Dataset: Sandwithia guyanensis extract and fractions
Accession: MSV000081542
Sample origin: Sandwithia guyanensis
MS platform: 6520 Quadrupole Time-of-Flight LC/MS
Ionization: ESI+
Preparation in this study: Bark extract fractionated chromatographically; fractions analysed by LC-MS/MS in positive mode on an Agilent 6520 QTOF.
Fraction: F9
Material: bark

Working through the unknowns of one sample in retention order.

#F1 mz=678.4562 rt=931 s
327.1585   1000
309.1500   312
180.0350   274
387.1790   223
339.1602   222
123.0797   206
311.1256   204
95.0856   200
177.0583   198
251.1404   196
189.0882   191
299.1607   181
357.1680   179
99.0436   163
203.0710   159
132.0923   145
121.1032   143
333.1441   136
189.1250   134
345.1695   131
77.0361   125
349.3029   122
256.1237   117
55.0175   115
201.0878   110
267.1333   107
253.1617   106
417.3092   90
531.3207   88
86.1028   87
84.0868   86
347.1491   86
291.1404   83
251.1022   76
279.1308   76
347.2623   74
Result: By mass alone: 95.0856 C7H11+, 55.0175 C3H3O+. No confident formula. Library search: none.

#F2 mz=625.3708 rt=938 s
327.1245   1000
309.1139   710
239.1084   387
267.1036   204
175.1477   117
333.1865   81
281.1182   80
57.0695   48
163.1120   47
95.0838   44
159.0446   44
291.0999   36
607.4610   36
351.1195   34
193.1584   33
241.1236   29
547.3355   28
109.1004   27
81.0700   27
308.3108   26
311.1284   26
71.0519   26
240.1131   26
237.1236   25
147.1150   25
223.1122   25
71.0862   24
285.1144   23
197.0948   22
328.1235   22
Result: Tentative composition C37H53O8+.

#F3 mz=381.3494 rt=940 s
81.0700   1000 C6H9+
159.1170   882 C12H15+
57.0695   665 C4H9+
133.0992   634
105.0694   504 C8H9+
145.0994   449
135.1170   447 C10H15+
111.1170   337 C8H15+
171.1154   307
119.0835   305
71.0849   302 C5H11+
185.1350   289
163.1491   269 C12H19+
109.0645   267
67.0541   216 C5H7+
109.0978   179
123.1156   154
91.0534   150 C7H7+
225.1622   143
151.1483   142 C11H19+
97.1001   137
149.1290   125
44.0220   116
235.9040   115
189.1651   112
381.3476   112 C28H45+ (precursor)
192.1154   109
187.1464   106
213.1616   91
69.0695   88 C5H9+
259.2412   76 C19H31+
165.1637   67 C12H21+
199.1465   59
125.8429   50
133.1361   47
362.7575   35
Result: Tentative composition C28H45+.

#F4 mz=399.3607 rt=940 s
133.1002   1000
159.1164   860 C12H15+
187.1473   795 C14H19+
57.0694   790 C4H9+
83.0855   678 C6H11+
137.1321   518 C10H17+
157.0988   516
69.0693   486 C5H9+
121.0997   440
45.0331   432 C2H5O+
97.1011   421 C7H13+
149.1313   331
107.0849   326 C8H11+
119.0831   308
81.0689   288 C6H9+
111.1178   272 C8H15+
55.0536   248 C4H7+
67.0539   242 C5H7+
105.0684   229
203.1765   212
175.1467   211
151.1115   202 C10H15O+
97.0625   201
233.2265   197 C17H29+
231.2170   187
161.1312   177
381.3480   174
145.0987   170
85.1008   152 C6H13+
325.2883   150 C24H37+ (loss of C4H10O)
261.2596   140
227.1743   139
72.0885   132
95.0838   119
147.1163   117 C11H15+
143.0822   110
Result: The ion is C28H47O+. Likely class: Steroids and steroid derivatives.
Ranked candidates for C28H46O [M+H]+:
  fecosterol, C=C(CCC(C)C1CCC2C3=C(CCC21C)C1(C)CCC(O)CC1CC3)C(C)C, p=23%
  ergosta-5,7-dien-3betabeta-ol, CC(C)C(C)CCC(C)C1CCC2C3=CC=C4CC(O)CCC4(C)C3CCC21C, p=17%
  24-Methylenecholesterol, C=C(CCC(C)C1CCC2C3CC=C4CC(O)CCC4(C)C3CCC12C)C(C)C, p=13%
  Brassicasterol, CC(C)C(C)C=CC(C)C1CCC2C3CC=C4CC(O)CCC4(C)C3CCC12C, p=7%
  something else, p=40%

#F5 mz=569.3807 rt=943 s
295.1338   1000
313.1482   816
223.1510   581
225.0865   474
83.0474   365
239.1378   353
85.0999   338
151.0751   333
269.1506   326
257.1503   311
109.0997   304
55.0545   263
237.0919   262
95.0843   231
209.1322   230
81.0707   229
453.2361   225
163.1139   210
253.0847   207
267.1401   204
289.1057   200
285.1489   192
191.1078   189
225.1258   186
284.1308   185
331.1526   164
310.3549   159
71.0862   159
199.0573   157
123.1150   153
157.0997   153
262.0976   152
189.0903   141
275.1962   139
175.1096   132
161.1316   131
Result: By mass alone: 71.0862 C5H11+, 55.0545 C4H7+. No confident formula. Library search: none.

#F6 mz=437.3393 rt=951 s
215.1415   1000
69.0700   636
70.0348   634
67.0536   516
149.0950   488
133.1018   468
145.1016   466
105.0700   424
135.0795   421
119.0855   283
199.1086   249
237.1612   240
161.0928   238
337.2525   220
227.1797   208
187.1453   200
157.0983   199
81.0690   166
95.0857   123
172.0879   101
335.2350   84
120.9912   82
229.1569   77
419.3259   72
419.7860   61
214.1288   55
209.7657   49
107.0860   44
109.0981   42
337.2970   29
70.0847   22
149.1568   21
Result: Tentative composition C30H45O2+.

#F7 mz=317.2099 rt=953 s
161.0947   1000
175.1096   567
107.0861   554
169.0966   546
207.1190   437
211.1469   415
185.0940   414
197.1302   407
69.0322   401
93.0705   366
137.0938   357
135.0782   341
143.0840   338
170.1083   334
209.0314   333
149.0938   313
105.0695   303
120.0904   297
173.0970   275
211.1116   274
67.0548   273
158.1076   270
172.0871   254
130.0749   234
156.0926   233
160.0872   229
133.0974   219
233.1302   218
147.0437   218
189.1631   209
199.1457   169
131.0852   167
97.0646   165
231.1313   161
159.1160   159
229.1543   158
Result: C20H29O3+; most likely C20H28O3 as [M+H]+. No structure assigned.

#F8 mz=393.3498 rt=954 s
83.0860   1000 C6H11+
69.0700   368 C5H9+
57.0708   144 C4H9+
71.0860   120 C5H11+
95.0849   109 C7H11+
81.0698   98 C6H9+
157.0997   86
113.0619   84
145.1021   75 C11H13+
97.1017   70 C7H13+
55.0548   63 C4H7+
89.0609   60
143.0855   56 C11H11+
121.1002   56
239.1797   44 C18H23+
67.0527   43
109.1018   40
142.0790   37
185.1317   37
159.1157   36
241.1927   34
147.1166   34
207.2095   32
107.0844   30
161.1328   29
93.0690   23
309.2603   23
173.1304   23
225.1663   22
83.0089   22
269.2230   21
182.1071   21
137.1314   20
253.1917   20
Result: Tentative composition C29H45+.
Ranked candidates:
  7alpha-Hydroxystigmasterol, CCC(C=CC(C)C1CCC2C3C(O)C=C4CC(O)CCC4(C)C3CCC12C)C(C)C as [M+H-2H2O]+, p=8%
  CCC(C=CC(C)C1CCC2C3C=CC4=CC=CCC4(C)C3CCC12C)C(C)C as [M+H]+, p=5%
  CCC(C=CC(C)C1CCC2C3CC=C4CC(O)CC(O)C4(C)C3CCC12C)C(C)C as [M+H-2H2O]+, p=5%
  something else, p=82%

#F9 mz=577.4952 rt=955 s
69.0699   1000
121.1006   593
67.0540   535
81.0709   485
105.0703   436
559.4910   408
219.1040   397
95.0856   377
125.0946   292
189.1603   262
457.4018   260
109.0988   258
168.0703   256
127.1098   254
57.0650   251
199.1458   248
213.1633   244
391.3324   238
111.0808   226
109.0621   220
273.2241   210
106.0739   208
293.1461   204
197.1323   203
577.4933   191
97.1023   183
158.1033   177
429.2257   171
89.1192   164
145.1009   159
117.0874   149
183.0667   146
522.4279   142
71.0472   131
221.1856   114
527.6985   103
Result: Tentative composition C40H65O2+.

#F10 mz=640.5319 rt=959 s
71.0863   1000 C5H11+
89.0597   865
57.0702   568 C4H9+
133.0861   349
45.0341   285 C2H5O+
91.0749   221 C4H11O2+
605.4050   181
85.0992   156
201.0919   125 C13H13O2+
231.1383   104 C15H19O2+
113.0958   102 C7H13O+
234.1563   83
138.0992   81
339.2156   77 C19H31O5+
151.1132   69
179.1018   68
623.3386   59
336.1865   55
283.9710   54
159.0797   49 C11H11O+
359.3492   48
153.1315   48
103.0758   46 C5H11O2+
336.2948   31
86.9868   27
325.0306   24
181.9399   24
Result: [M+NH4]+ of C34H70O9; a weak lead is CCCCCCCCCCCCCCCCCCOCCOCCOCCOCCOCCOCCOCCOCCO or something close to it.
Ranked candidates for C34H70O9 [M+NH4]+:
  CCCCCCCCCCCCCCCCCCOCCOCCOCCOCCOCCOCCOCCOCCO, p=69%
  something else, p=31%

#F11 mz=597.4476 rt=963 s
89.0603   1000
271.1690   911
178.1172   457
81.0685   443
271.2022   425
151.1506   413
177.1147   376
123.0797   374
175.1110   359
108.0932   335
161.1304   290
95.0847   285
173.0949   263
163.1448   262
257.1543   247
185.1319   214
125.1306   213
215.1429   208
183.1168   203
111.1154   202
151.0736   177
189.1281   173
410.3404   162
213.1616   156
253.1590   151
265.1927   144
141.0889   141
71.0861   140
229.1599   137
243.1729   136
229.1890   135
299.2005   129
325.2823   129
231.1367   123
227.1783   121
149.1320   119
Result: By mass alone: 149.1320 C11H17+, 89.0603 C4H9O2+, 71.0861 C5H11+. Commonly read as 89.0603 (polyethylene glycol unit), though other structures fit. No confident formula. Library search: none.

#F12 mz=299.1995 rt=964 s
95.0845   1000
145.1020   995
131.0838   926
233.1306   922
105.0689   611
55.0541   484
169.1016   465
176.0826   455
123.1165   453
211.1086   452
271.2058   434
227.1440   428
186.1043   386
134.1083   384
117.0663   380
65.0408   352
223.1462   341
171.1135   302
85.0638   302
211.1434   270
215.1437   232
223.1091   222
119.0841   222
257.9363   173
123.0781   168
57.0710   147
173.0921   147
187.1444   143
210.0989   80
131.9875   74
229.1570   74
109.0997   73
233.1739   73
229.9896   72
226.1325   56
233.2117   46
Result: The ion is C20H27O2+.

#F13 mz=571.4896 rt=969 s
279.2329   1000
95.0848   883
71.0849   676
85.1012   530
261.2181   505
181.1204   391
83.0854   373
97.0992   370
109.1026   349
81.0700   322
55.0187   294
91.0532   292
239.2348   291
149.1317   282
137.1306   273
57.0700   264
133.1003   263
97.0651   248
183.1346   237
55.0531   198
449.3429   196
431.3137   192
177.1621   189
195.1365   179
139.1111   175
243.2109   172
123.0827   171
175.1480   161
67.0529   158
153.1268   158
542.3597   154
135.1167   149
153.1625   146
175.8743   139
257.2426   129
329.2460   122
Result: By mass alone: 135.1167 C10H15+, 97.0651 C6H9O+, 95.0848 C7H11+, 85.1012 C6H13+, 83.0854 C6H11+, 81.0700 C6H9+, 71.0849 C5H11+, 57.0700 C4H9+. No confident formula. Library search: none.

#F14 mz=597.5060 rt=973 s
81.0705   1000 C6H9+
95.0848   789 C7H11+
123.1175   719 C9H15+
121.1006   678 C9H13+
109.1024   645
57.0694   497 C4H9+
149.1329   491 C11H17+
579.4373   473
85.0639   468 C5H9O+
55.0535   468 C4H7+
125.0952   454 C8H13O+
295.1348   439
85.1019   392 C6H13+
187.1095   383
425.2992   364
297.2367   352
225.1250   342
173.1309   338
97.0629   301
59.0497   290 C3H7O+
279.2295   287
107.0486   261 C7H7O+
97.1001   250
543.4686   237
265.2490   231
552.3492   207
161.1323   207 C12H17+
185.0977   206
525.4647   202 C36H61O2+ (loss of H8O4)
285.1495   200
261.2177   174
289.0926   158
135.1153   150
449.3572   149
218.9433   134
271.1693   134 C18H23O2+
Result: Tentative composition C36H69O6+.

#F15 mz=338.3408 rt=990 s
57.0696   1000 C4H9+
83.0858   970 C6H11+
69.0697   909 C5H9+
95.0849   752 C7H11+
97.1008   711 C7H13+
107.0838   470
67.0542   419 C5H7+
86.0591   369 C4H8NO+
97.0643   341 C6H9O+
44.0125   302 CH2NO+
100.0745   229
81.0701   223 C6H9+
70.0646   215 C4H8N+
85.1011   178 C6H13+
55.0173   174 C3H3O+
83.0476   172
111.0417   164
79.0536   160 C6H7+
111.1181   157
77.0383   150 C6H5+
55.0549   135 C4H7+
111.0795   134 C7H11O+
93.0691   132 C7H9+
114.0913   123 C6H12NO+
135.1175   118 C10H15+
219.0922   93
205.1933   92
156.1353   83
125.0973   80
156.1742   79 C10H22N+
153.1273   76 C10H17O+
72.0420   71
71.0851   70 C5H11+
72.0788   68
100.1096   55
98.0931   40
Result: Tentatively the lipid FA 22:1 amide (C22H43NO, [M+H]+).

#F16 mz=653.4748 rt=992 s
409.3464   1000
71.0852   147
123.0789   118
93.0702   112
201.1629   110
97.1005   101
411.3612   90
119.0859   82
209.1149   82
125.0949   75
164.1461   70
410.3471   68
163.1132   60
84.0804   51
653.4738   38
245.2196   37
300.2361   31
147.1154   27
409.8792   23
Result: By mass alone: 119.0859 C9H11+, 97.1005 C7H13+, 93.0702 C7H9+, 84.0804 C5H10N+, 71.0852 C5H11+. No confident formula. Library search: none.
